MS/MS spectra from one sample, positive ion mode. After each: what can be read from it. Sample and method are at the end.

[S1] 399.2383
109.1014 100 C8H13+
125.0963 72 C8H13O+
399.2388 71 C21H35O7+ (precursor)
97.1014 67 C7H13+
189.1124 41 C9H17O4+
227.1283 28 C12H19O4+ (loss of C9H16O3)
83.0858 24 C6H11+
107.0858 20 C8H11+
173.1176 19 C9H17O3+
81.0702 15 C6H9+
-> Ion C21H35O7+, likely [M+H]+ of C21H34O7; structure open. Observed at 281 s.

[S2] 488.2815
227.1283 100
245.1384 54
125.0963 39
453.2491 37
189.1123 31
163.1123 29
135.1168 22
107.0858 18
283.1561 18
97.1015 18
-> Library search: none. Formula: undetermined. Small ions: 163.1123 C11H15O+, 135.1168 C10H15+, 125.0963 C8H13O+, 107.0858 C8H11+, 97.1015 C7H13+. Observed at 282 s.

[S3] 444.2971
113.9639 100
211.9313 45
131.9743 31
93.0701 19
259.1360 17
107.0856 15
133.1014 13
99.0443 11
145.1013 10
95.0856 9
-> Tentative composition C23H42NO7+. A better scan would help confirm this. Some main peaks are unassigned, so the spectrum may be mixed. Observed at 282 s.

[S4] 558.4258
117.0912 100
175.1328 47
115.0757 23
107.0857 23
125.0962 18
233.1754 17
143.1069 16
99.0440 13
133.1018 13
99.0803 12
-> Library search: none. Formula: undetermined. Small ions: 143.1069 C8H15O2+, 133.1018 C10H13+, 125.0962 C8H13O+, 117.0912 C6H13O2+, 115.0757 C6H11O2+, 107.0857 C8H11+, 99.0803 C6H11O+, 99.0440 C5H7O2+. Observed at 282 s.

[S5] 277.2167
161.0600 100
277.2167 96 C18H29O2+ (precursor)
125.0963 60 C8H13O+ (loss of C10H16O)
107.0857 58 C8H11+ (loss of C10H18O2)
149.1327 53 C11H17+ (loss of C7H12O2)
93.0701 51 C7H9+ (loss of C11H20O2)
99.0441 50 C5H7O2+ (loss of C13H22)
121.1013 47 C9H13+ (loss of C9H16O2)
135.1170 46 C10H15+ (loss of C8H14O2)
95.0857 42 C7H11+ (loss of C11H18O2)
-> Composition C18H29O2+; not identified further. Observed at 284 s.

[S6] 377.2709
127.1119 100 C8H15O+
107.0857 93 C8H11+
125.0963 77 C8H13O+
133.1015 63 C10H13+
93.0700 62 C7H9+
95.0857 57 C7H11+
123.0806 55 C8H11O+
121.1013 52 C9H13+
173.1329 50 C13H17+
149.0964 48 C10H13O+
-> Tentative composition C23H37O4+. A better scan would help confirm this. Observed at 287 s.

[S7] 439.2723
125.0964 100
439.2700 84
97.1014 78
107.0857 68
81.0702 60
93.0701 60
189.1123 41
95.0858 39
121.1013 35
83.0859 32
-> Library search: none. Tentative formulas, best first: C21H43O7S+ 0.55. Top candidate: [M+H]+ of C21H42O7S. Under C21H43O7S+: fragments: 189.1123 C9H17O4+, 125.0964 C8H13O+, 121.1013 C9H13+, 107.0857 C8H11+, 97.1014 C7H13+, 95.0858 C7H11+, 93.0701 C7H9+, 83.0859 C6H11+, 81.0702 C6H9+. Observed at 289 s.

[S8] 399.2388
109.1014 100 C8H13+
125.0964 71 C8H13O+
97.1013 67 C7H13+
399.2376 57 C21H35O7+ (precursor)
189.1125 31 C9H17O4+
107.0857 31 C8H11+
81.0702 30 C6H9+
95.0856 25 C7H11+
83.0859 23 C6H11+
172.9433 18
-> Tentative composition C21H35O7+. A better scan would help confirm this. Observed at 292 s.

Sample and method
Species named by the depositors: Homo sapiens
MS platform: Q Exactive
Material: surface swab
Extract: ethanol
Setting: house
Title: Homechem LCMS data
Tags: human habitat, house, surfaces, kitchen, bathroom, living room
